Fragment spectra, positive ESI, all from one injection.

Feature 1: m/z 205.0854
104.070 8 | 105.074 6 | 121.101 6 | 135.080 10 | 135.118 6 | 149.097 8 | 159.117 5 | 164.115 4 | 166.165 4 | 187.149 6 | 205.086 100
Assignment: Tentative composition C12H13O3+. tR 7.0 min.

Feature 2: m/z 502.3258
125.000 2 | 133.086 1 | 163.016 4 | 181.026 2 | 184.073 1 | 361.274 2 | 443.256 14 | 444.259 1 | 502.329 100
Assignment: Tentative composition C26H49NO6P+. Estimated probability 0.88. tR 6.8 min.
Peak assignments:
- 125.000 C2H6O4P+
- 163.016 C5H8O4P+
- 181.026 C5H10O5P+
- 184.073 C5H15NO4P+
- 361.274 C23H37O3+
- 443.256 C23H40O6P+ (C3H9N lost)
- 502.329 C26H49NO6P+ (precursor)

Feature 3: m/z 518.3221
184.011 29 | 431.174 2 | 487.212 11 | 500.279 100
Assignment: Composition C26H49NO7P+; not identified further. This scan alone may not settle the call. Much of the strong signal is not assigned to this ion. tR 6.1 min.

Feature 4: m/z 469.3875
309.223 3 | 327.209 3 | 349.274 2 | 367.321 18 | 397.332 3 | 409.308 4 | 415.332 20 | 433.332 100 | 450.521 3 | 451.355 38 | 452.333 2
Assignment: Tentative composition C28H53O5+. This scan alone may not settle the call. Much of the strong signal is not assigned to this ion. tR 6.6 min.

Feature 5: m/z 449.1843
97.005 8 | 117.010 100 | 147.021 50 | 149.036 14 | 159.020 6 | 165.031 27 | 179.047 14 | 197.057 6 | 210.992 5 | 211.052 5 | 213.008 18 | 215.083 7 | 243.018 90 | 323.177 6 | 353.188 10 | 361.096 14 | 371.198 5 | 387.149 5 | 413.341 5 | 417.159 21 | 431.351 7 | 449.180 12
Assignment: Tentative composition C20H35O7P2+. Estimated probability 0.58. tR 6.4 min.
Peak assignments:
- 97.005 CH6O3P+
- 147.021 C5H8O3P+
- 149.036 C5H10O3P+
- 159.020 C6H8O3P+
- 165.031 C5H10O4P+
- 179.047 C6H12O4P+
- 210.992 C5H9O5P2+
- 211.052 C10H12O3P+
- 213.008 C5H11O5P2+
- 215.083 C10H16O3P+
- 243.018 C6H13O6P2+
- 323.177 C18H28O3P+
- 353.188 C19H30O4P+ (CH5O3P lost)
- 361.096 C15H23O6P2+ (C5H12O lost)
- 387.149 C18H29O5P2+ (C2H6O2 lost)
- 417.159 C19H31O6P2+ (CH4O lost)
- 449.180 C20H35O7P2+ (precursor)

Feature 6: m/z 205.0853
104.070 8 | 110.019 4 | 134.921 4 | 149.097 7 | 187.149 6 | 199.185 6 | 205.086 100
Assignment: Tentative composition C12H13O3+. This scan alone may not settle the call. tR 6.7 min.

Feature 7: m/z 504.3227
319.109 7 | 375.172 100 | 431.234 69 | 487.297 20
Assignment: Tentative composition C29H47NO4P+. Estimated probability 0.59. tR 6.0 min.
Structure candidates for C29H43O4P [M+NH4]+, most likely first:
- CC(C)(C)c1cc2c(c(C(C)(C)C)c1)OP(=O)(O)Oc1c(cc(C(C)(C)C)cc1C(C)(C)C)C2: 0.47
- not listed: 0.53
Peak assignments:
- 319.109 C17H20O4P+
- 375.172 C21H28O4P+
- 431.234 C25H36O4P+ (C4H11N lost)
- 487.297 C29H44O4P+ (NH3 lost)

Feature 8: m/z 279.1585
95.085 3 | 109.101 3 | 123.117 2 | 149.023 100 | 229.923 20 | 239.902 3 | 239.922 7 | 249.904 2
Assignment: Likely formula C16H22O4 ([M+H]+, ion C16H23O4+). Class: Benzene and substituted derivatives. Estimated probability 0.91. tR 6.2 min.
Structure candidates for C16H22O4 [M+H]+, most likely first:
- Dibutyl phthalate, CCCCOC(=O)c1ccccc1C(=O)OCCCC: 0.30
- Diisobutyl phthalate, CC(C)COC(=O)c1ccccc1C(=O)OCC(C)C: 0.08
- MEHP, CCCCC(CC)COC(=O)c1ccccc1C(=O)O: 0.05
- Octyl hydrogen phthalate, CCCCCCCCOC(=O)c1ccccc1C(=O)O: 0.05
- not listed: 0.52
Peak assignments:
- 149.023 C8H5O3+

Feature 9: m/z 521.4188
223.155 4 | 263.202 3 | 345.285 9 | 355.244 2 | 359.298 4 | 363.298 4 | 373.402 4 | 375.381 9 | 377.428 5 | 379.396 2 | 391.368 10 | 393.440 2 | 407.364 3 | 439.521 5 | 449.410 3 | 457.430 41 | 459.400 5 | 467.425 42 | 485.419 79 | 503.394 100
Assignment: Tentative composition C32H57O5+. This scan alone may not settle the call. Much of the strong signal is not assigned to this ion. tR 6.3 min.

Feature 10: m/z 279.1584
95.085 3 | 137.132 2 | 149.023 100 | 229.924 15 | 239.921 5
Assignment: Likely formula C16H22O4 ([M+H]+, ion C16H23O4+). Estimated probability 0.91. tR 6.3 min.
Structure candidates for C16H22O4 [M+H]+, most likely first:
- Dibutyl phthalate, CCCCOC(=O)c1ccccc1C(=O)OCCCC: 0.30
- Diisobutyl phthalate, CC(C)COC(=O)c1ccccc1C(=O)OCC(C)C: 0.08
- MEHP, CCCCC(CC)COC(=O)c1ccccc1C(=O)O: 0.05
- Octyl hydrogen phthalate, CCCCCCCCOC(=O)c1ccccc1C(=O)O: 0.05
- not listed: 0.52
Peak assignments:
- 149.023 C8H5O3+

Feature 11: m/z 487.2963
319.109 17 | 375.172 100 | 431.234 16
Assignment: Tentatively CC(C)(C)c1cc2c(c(C(C)(C)C)c1)OP(=O)(O)Oc1c(cc(C(C)(C)C)cc1C(C)(C)C)C2 (C29H43O4P, [M+H]+). Class: Organic phosphoric acids and derivatives. Estimated probability 0.53. tR 6.0 min.
Structure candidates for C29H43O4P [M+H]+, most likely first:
- CC(C)(C)c1cc2c(c(C(C)(C)C)c1)OP(=O)(O)Oc1c(cc(C(C)(C)C)cc1C(C)(C)C)C2: 0.53
- CC(C)(C)c1ccc2c(C(C)(C)C)c1Cc1c(C(C)(C)C)ccc(c1C(C)(C)C)OP(=O)(O)O2: 0.04
- COP1(=O)Oc2c(cc(C(C)(C)C)cc2C(C)(C)C)-c2cc(C(C)(C)C)cc(C(C)(C)C)c2O1: 0.04
- CC(C)(C)c1cc2c(c(C(C)(C)C)c1)Cc1c(cc(C(C)(C)C)cc1C(C)(C)C)OP(=O)(O)O2: 0.04
- not listed: 0.35
Peak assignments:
- 319.109 C17H20O4P+
- 375.172 C21H28O4P+
- 431.234 C25H36O4P+ (C4H8 lost)

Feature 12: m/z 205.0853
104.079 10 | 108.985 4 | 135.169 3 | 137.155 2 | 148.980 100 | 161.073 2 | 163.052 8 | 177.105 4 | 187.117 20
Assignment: Tentative composition C12H13O3+. This scan alone may not settle the call. Much of the strong signal is not assigned to this ion. tR 6.7 min.

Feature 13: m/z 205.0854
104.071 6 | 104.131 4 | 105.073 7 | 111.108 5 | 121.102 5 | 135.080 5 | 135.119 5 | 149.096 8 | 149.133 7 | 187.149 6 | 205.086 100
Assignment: Tentative composition C12H13O3+. tR 6.6 min.

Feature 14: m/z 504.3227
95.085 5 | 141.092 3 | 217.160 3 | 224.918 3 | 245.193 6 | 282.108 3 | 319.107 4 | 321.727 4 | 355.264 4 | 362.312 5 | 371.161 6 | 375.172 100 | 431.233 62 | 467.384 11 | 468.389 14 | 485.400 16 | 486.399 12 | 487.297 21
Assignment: Tentative composition C29H47NO4P+. This scan alone may not settle the call. Estimated probability 0.77. tR 6.2 min.
Structure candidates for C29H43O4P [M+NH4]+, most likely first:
- CC(C)(C)c1cc2c(c(C(C)(C)C)c1)OP(=O)(O)Oc1c(cc(C(C)(C)C)cc1C(C)(C)C)C2: 0.32
- not listed: 0.68
Peak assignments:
- 95.085 C7H11+
- 375.172 C21H28O4P+
- 431.233 C25H36O4P+ (C4H11N lost)
- 487.297 C29H44O4P+ (NH3 lost)

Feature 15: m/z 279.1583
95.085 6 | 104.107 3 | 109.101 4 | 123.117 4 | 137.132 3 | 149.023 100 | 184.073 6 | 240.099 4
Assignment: Tentatively Dibutyl phthalate, CCCCOC(=O)c1ccccc1C(=O)OCCCC or a related isomer (C16H22O4, [M+H]+). Class: Benzene and substituted derivatives. Estimated probability 0.51. tR 6.9 min.
Structure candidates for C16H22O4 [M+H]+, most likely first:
- Dibutyl phthalate, CCCCOC(=O)c1ccccc1C(=O)OCCCC: 0.51
- Diisobutyl phthalate, CC(C)COC(=O)c1ccccc1C(=O)OCC(C)C: 0.07
- MEHP, CCCCC(CC)COC(=O)c1ccccc1C(=O)O: 0.05
- not listed: 0.37
Peak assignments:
- 95.085 C7H11+
- 109.101 C8H13+
- 149.023 C8H5O3+

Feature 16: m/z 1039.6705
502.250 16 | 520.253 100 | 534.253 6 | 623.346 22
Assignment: Tentative composition C52H101N2O14P2+. This scan alone may not settle the call. Much of the strong signal is not assigned to this ion. tR 6.8 min.

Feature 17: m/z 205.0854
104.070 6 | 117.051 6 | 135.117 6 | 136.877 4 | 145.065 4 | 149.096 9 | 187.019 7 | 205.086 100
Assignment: Tentative composition C12H13O3+. tR 6.9 min.

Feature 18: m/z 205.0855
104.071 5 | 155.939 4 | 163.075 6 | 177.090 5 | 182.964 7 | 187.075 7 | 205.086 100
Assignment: Tentative composition C12H13O3+. Estimated probability 0.84. tR 6.1 min.
Structure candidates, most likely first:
- 7,8-dihydroxy-3,5,7-trimethyl-8H-isochromen-6-one, CC1=CC2=C(C)C(=O)C(C)(O)C(O)C2=CO1 as [M+H-H2O]+: 0.22
- C=C1C(=O)C(C)=C(C)C(=O)C1=CC(C)=O as [M+H]+: 0.13
- 3-propanoyl-6,7-dihydrochromen-2-one, CCC(=O)c1cc2c(oc1=O)=CCCC=2 as [M+H]+: 0.08
- 1-(2-ethyl-5-hydroxy-1-benzofuran-4-yl)ethanone, CCc1cc2c(C(C)=O)c(O)ccc2o1 as [M+H]+: 0.04
- not listed: 0.53
Peak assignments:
- 163.075 C10H11O2+ (C2H2O lost)
- 177.090 C11H13O2+ (CO lost)
- 187.075 C12H11O2+ (H2O lost)
- 205.086 C12H13O3+ (precursor)

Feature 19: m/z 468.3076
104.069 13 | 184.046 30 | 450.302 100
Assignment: Composition C22H47NO7P+; not identified further. This scan alone may not settle the call. tR 6.2 min.

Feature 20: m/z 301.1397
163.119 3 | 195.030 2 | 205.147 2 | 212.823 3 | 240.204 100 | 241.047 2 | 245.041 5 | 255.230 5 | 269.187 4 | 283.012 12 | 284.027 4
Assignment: Tentative composition C16H22NaO4+. This scan alone may not settle the call. Much of the strong signal is not assigned to this ion. tR 6.7 min.

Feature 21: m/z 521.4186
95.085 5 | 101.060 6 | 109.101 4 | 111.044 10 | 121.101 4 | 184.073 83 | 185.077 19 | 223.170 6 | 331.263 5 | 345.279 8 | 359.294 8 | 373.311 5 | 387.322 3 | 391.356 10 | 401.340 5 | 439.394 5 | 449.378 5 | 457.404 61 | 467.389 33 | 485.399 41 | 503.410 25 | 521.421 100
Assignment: Losses from the precursor: H2O to 503.410, 2 H2O to 485.399, 3 H2O to 467.389, CH2O2 + H2O to 457.404. By mass alone: 111.044 C6H7O2+, 101.060 C5H9O2+, 95.085 C7H11+. tR 6.5 min.

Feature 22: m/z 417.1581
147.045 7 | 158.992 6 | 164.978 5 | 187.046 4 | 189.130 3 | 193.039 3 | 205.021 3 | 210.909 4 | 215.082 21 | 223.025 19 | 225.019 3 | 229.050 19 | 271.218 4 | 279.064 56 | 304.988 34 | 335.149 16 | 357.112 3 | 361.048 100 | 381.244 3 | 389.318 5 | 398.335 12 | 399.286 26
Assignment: Tentative composition C19H31O6P2+. This scan alone may not settle the call. Much of the strong signal is not assigned to this ion. tR 6.5 min.

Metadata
Sample origin: Homo sapiens
Instrument: LTQ Velos ETD
Study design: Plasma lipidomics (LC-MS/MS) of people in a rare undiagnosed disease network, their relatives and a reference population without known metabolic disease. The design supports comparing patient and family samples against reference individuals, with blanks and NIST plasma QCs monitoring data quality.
Material: blood plasma
Method: LC-MS/MS lipidomics positive mode
Clinical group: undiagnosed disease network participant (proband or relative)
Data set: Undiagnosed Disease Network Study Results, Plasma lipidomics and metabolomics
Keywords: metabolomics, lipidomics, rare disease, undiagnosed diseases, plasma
